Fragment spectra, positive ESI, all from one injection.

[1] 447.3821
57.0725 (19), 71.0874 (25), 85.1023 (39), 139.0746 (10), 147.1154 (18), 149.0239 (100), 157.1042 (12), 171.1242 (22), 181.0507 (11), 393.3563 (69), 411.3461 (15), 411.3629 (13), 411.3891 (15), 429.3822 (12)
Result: Best ion formula, uncertain: C29H51O3+. Eluted at 9.9 min.

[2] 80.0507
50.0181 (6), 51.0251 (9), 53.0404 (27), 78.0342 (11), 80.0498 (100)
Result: The ion is C5H6N+. Eluted at 9.9 min.

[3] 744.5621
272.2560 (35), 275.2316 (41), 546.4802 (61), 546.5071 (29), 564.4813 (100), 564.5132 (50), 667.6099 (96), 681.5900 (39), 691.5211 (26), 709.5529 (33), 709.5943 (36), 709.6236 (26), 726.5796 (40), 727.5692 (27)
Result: Tentatively the lipid HexCer 35:2;O4 (C41H77NO10, [M+H]+). Eluted at 9.9 min.

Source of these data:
Source given for the study: unidentified soil organisms
MS platform: TripleTOF 5600
Run details: material: soil; method: positive mode, TripleTOF 5600
Project: Nitrogen deposition soil samples
